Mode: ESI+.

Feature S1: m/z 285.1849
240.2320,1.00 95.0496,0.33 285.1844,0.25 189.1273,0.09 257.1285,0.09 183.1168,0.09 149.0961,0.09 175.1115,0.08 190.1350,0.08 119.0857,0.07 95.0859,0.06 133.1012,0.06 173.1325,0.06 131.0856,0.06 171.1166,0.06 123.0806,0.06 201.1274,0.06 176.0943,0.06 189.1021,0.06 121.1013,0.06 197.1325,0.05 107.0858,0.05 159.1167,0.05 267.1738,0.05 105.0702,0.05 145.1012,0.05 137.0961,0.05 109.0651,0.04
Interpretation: Tentative composition C19H25O2+. Observed at 8.8 min.

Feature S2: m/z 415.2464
199.0731,1.00(C6H16O5P+) 225.0887,0.99(C8H18O5P+) 125.0000,0.97(C2H6O4P+) 143.0105,0.90(C2H8O5P+) 101.0965,0.85(C6H13O+) 243.0992,0.77(C8H20O6P+) 98.9846,0.71(H4O4P+) 83.0861,0.63(C6H11+) 415.2518,0.41 299.1620,0.30(C12H28O6P+) 95.0496,0.26(C6H7O+) 315.1567,0.24(C12H28O7P+) 149.0962,0.21 135.0805,0.19 109.0652,0.19(C7H9O+) 151.0754,0.18(C9H11O2+) 109.1015,0.17(C8H13+) 107.0859,0.17(C8H11+) 83.0498,0.16(C5H7O+) 119.0858,0.16(C9H11+) 93.0704,0.15(C7H9+) 161.0962,0.14(C11H13O+) 157.1012,0.14(C12H13+) 121.1014,0.14 145.1012,0.14 121.0650,0.14(C8H9O+) 105.0703,0.14(C8H9+) 153.0910,0.13(C9H13O2+)
Interpretation: [M+H]+ of C18H39O8P; probably bis(2-butoxyethyl) 2-(3-hydroxybutoxy)ethyl phosphate, CCCCOCCOP(=O)(OCCOCCCC)OCCOCCC(C)O or a near isomer. Observed at 8.9 min.

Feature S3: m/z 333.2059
227.1064,1.00 167.1065,0.94(C10H15O2+) 283.1688,0.34(C19H23O2+ (loss of CH6O2)) 301.1793,0.34(C19H25O3+ (loss of CH4O)) 121.1013,0.33 245.1169,0.30(C15H17O3+ (loss of C5H12O)) 109.0650,0.29(C7H9O+) 109.0286,0.26(C6H5O2+) 161.0595,0.25(C10H9O2+) 95.0495,0.22(C6H7O+) 199.1115,0.21(C14H15O+) 217.1221,0.17(C14H17O2+) 135.0804,0.17 189.1272,0.17(C13H17O+) 107.0858,0.15(C8H11+) 255.1739,0.14(C18H23O+ (loss of C2H6O3)) 159.1167,0.13(C12H15+) 149.0960,0.13 93.0703,0.13(C7H9+) 119.0856,0.12(C9H11+) 163.0751,0.12(C10H11O2+) 105.0702,0.12(C8H9+) 171.1165,0.11(C13H15+) 173.1323,0.11(C13H17+) 123.0805,0.10 147.0803,0.09(C10H11O+) 333.2046,0.09(C20H29O4+ precursor) 161.0958,0.08(C11H13O+)
Interpretation: Composition C20H29O4+; not identified further. Observed at 8.9 min.

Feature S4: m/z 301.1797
240.2320,1.00 121.1013,0.75 147.0804,0.60(C10H11O+) 153.0909,0.55(C9H13O2+) 301.1797,0.48(C19H25O3+ precursor) 119.0857,0.37(C9H11+) 199.1116,0.36(C14H15O+) 171.1167,0.31(C13H15+) 93.0703,0.31(C7H9+) 135.0805,0.30 127.0754,0.29(C7H11O2+) 95.0496,0.29(C6H7O+) 105.0702,0.28(C8H9+) 111.0807,0.27(C7H11O+) 157.1011,0.27(C12H13+) 205.1222,0.27(C13H17O2+ (loss of C6H8O)) 107.0858,0.26(C8H11+) 189.1273,0.25(C13H17O+) 187.1117,0.24(C13H15O+) 149.0961,0.24 83.0497,0.23(C5H7O+) 217.1222,0.23(C14H17O2+ (loss of C5H8O)) 143.0855,0.22(C11H11+) 133.1012,0.22 147.1167,0.20(C11H15+) 175.1116,0.20(C12H15O+) 161.0960,0.19(C11H13O+) 121.0650,0.19(C8H9O+)
Interpretation: Composition C19H25O3+; not identified further. Observed at 8.9 min.
Possible structures for C19H24O3 [M+H]+ (probability): CC(C=CC1=C(C)C(=O)CC1(C)C)=CC=CC(C)=CC(=O)O (in silico) 12%; Globostelletins C, CC(C=CC=O)=C1C(=O)CC2C3CCC(=O)CC3CCC12C 4%; not listed 84%

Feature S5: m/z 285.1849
285.1844,1.00(C19H25O2+ precursor) 240.2320,0.74 155.0854,0.68(C12H11+) 159.1168,0.61(C12H15+) 183.1168,0.50(C14H15+) 95.0496,0.40(C6H7O+) 133.1012,0.36 229.1222,0.35(C15H17O2+ (loss of C4H8)) 201.1273,0.26(C14H17O+ (loss of C5H8O)) 119.0857,0.26(C9H11+) 197.1325,0.23(C15H17+ (loss of C4H8O2)) 211.1118,0.20(C15H15O+ (loss of C4H10O)) 189.1275,0.20(C13H17O+ (loss of C6H8O)) 267.1735,0.18 173.0962,0.17(C12H13O+) 171.1167,0.16(C13H15+) 131.0856,0.16(C10H11+) 149.0961,0.16 95.0859,0.15(C7H11+) 173.1324,0.15(C13H17+) 157.1011,0.14(C12H13+) 107.0858,0.14(C8H11+) 169.1010,0.14(C13H13+) 175.1117,0.13(C12H15O+) 211.1476,0.13(C16H19+ (loss of C3H6O2)) 123.0806,0.13 249.1638,0.13(C19H21+ (loss of 2 H2O)) 161.0960,0.13(C11H13O+)
Interpretation: Composition C19H25O2+; not identified further. Observed at 8.9 min.

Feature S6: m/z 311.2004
311.1995,1.00(C21H27O2+ precursor) 293.1889,0.70 209.1326,0.65(C16H17+) 121.1013,0.45 119.0857,0.42(C9H11+) 237.1285,0.39(C17H17O+ (loss of C4H10O)) 157.1011,0.36(C12H13+) 143.0855,0.34(C11H11+) 107.0859,0.33(C8H11+) 95.0496,0.32(C6H7O+) 195.1170,0.32(C15H15+) 109.1015,0.32(C8H13+) 145.1012,0.32 123.0806,0.29 171.1167,0.28(C13H15+) 93.0703,0.27(C7H9+) 95.0860,0.27(C7H11+) 105.0702,0.26(C8H9+) 183.1166,0.25(C14H15+) 275.1777,0.22 169.1010,0.22(C13H13+) 211.1118,0.21(C15H15O+) 171.0804,0.21(C12H11O+) 181.1012,0.21(C14H13+) 81.0704,0.20(C6H9+) 137.0961,0.20(C9H13O+) 194.1091,0.20(C15H14+•) 131.0856,0.19(C10H11+)
Interpretation: Composition C21H27O2+; not identified further. Observed at 9.0 min.

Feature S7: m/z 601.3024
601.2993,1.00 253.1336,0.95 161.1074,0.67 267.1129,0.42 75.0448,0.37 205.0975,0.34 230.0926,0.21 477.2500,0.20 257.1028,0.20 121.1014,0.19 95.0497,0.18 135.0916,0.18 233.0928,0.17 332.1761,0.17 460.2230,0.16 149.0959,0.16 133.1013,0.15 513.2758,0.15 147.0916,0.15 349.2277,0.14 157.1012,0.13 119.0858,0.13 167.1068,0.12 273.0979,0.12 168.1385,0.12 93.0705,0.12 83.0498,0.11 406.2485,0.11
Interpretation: Small ions: 168.1385 C10H18NO+, 167.1068 C10H15O2+, 161.1074 C10H13N2+, 157.1012 C12H13+, 147.0916 C9H11N2+, 119.0858 C9H11+, 95.0497 C6H7O+. Formula candidates: C34H41N4O6+ 0.09. Observed at 9.0 min.

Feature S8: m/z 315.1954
149.0958,1.00 315.1944,0.71(C20H27O3+ precursor) 131.0853,0.52(C10H11+) 125.0960,0.47(C8H13O+) 199.1113,0.43(C14H15O+) 171.1164,0.42(C13H15+) 163.1114,0.41(C11H15O+) 150.1036,0.41(C10H14O+•) 111.0805,0.35(C7H11O+) 157.1009,0.35(C12H13+) 135.0802,0.34 85.0652,0.28(C5H9O+) 283.1685,0.27 153.0907,0.26(C9H13O2+) 149.0595,0.25(C9H9O2+) 201.1270,0.24(C14H17O+) 119.0855,0.24(C9H11+) 109.0649,0.23(C7H9O+) 127.0752,0.23(C7H11O2+) 93.0702,0.23(C7H9+) 83.0495,0.23(C5H7O+) 125.0597,0.21(C7H9O2+) 91.0545,0.20(C7H7+) 167.1063,0.19(C10H15O2+) 195.1164,0.19(C15H15+) 95.0858,0.19(C7H11+) 161.0957,0.19(C11H13O+) 117.0699,0.19(C9H9+)
Interpretation: Ion C20H27O3+, likely [M+H]+ of C20H26O3; structure open. Observed at 9.1 min.

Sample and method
Source given for the study: Bacillariophyta
Acquired on: Q Exactive
Study design: The design appears to include several culture groups (coded 1, 2 and C) with blanks and a pooled QC.
Preparation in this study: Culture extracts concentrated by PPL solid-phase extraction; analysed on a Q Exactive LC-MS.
Sample: extract: PPL solid-phase extraction
Title: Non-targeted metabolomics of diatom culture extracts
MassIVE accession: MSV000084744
